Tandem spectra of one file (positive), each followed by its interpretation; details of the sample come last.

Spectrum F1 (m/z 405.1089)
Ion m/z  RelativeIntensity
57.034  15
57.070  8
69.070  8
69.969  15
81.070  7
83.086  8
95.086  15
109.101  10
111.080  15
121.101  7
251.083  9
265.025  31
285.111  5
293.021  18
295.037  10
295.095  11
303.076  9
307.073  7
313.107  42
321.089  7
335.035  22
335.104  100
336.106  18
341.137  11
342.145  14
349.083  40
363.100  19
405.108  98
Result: Ranked ion formulas (unconfirmed): C20H22O7P+ 0.81; C21H22ClO6+ 0.14. Top candidate: [M+H]+ of C20H21O7P. If C20H22O7P+: fragment formulas: 363.100 C18H20O6P+, 349.083 C17H18O6P+, 335.104 C17H20O5P+, 307.073 C15H16O5P+, 295.095 C18H15O4+, 295.037 C13H12O6P+, 293.021 C13H10O6P+, 285.111 C17H17O4+, 265.025 C12H10O5P+, 251.083 C13H16O3P+, 121.101 C9H13+, 111.080 C7H11O+, 109.101 C8H13+, 95.086 C7H11+, 83.086 C6H11+, 81.070 C6H9+, 69.070 C5H9+, 57.070 C4H9+, 57.034 C3H5O+. tR 11 s.

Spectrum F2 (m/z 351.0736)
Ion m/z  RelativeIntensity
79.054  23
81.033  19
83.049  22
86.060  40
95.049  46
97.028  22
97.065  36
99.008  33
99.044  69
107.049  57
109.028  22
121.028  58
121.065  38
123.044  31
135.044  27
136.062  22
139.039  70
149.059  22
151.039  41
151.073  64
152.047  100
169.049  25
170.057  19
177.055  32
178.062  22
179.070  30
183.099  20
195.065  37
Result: Ranked ion formulas (unconfirmed): C16H16ClN2O5+ 0.10. Low-mass fragments fit 169.049 C8H9O4+, 139.039 C7H7O3+, 136.062 C5H6N5+, 123.044 C7H7O2+, 121.065 C8H9O+, 109.028 C6H5O2+, 107.049 C7H7O+, 99.044 C5H7O2+, 99.008 C4H3O3+, 97.065 C6H9O+, 97.028 C5H5O2+, 95.049 C6H7O+, 86.060 C4H8NO+, 83.049 C5H7O+, 81.033 C5H5O+, 79.054 C6H7+. Often a marker: 136.062 (protonated adenine); isomers are possible. tR 33 s.

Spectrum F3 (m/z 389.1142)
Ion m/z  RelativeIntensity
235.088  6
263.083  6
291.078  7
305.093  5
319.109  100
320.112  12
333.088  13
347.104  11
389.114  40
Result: Likely metal adduct ion. Estimated probability 0.74. tR 51 s.

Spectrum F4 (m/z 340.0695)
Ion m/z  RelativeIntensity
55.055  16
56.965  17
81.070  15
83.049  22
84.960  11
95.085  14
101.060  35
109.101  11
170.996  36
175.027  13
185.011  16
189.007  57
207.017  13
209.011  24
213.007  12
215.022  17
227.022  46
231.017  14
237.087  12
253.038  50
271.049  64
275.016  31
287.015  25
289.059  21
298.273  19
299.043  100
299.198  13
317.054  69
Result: Likely metal adduct ion. Estimated probability 0.59. tR 53 s.

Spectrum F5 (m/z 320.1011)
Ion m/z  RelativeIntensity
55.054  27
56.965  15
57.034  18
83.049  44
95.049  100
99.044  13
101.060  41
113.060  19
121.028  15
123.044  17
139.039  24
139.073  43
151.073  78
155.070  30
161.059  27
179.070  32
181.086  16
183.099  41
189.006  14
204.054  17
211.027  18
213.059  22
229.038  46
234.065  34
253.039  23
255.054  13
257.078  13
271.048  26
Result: Precursor loses C3H9NO2 to 229.038. Low-mass fragments fit 155.070 C8H11O3+, 139.039 C7H7O3+, 123.044 C7H7O2+, 113.060 C6H9O2+, 101.060 C5H9O2+, 99.044 C5H7O2+, 95.049 C6H7O+, 83.049 C5H7O+, 57.034 C3H5O+, 55.054 C4H7+. tR 53 s.

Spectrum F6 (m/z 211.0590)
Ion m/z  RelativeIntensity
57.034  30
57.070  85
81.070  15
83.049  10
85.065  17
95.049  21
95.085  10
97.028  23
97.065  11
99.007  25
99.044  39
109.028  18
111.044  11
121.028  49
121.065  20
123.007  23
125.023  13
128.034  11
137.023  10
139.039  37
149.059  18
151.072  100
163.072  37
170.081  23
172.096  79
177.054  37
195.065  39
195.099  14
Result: Ion formula probably C10H11O5+. A better scan would help confirm this. tR 61 s.

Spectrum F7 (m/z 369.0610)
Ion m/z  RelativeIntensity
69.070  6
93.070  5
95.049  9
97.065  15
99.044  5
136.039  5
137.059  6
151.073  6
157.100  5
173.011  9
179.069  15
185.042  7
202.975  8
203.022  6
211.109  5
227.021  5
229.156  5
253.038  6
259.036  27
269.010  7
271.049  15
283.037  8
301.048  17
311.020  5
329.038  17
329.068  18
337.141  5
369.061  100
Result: Low-mass fragments fit 157.100 C12H13+, 99.044 C5H7O2+, 97.065 C6H9O+, 95.049 C6H7O+, 93.070 C7H9+, 69.070 C5H9+. tR 65 s.

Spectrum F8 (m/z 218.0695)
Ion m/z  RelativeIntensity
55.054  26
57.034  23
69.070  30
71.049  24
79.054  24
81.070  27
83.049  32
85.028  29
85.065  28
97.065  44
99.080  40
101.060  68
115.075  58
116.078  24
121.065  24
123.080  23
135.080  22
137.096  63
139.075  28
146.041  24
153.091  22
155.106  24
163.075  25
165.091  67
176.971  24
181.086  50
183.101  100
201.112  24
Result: Low-mass fragments fit 155.106 C9H15O2+, 153.091 C9H13O2+, 115.075 C6H11O2+, 101.060 C5H9O2+, 99.080 C6H11O+, 97.065 C6H9O+, 85.065 C5H9O+, 85.028 C4H5O2+, 83.049 C5H7O+, 81.070 C6H9+, 79.054 C6H7+, 71.049 C4H7O+, 69.070 C5H9+, 57.034 C3H5O+, 55.054 C4H7+. tR 72 s.

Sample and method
Species: Alternaria
Instrument: Q Exactive
Preparation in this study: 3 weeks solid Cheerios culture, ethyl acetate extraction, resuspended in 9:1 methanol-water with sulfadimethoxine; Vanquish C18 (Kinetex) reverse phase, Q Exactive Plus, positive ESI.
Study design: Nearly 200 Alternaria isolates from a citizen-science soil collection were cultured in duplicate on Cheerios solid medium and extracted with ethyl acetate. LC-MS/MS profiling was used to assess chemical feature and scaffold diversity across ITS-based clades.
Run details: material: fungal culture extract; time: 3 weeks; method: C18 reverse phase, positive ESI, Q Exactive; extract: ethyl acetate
Project: Chemical and Genetic Fungal Diversity
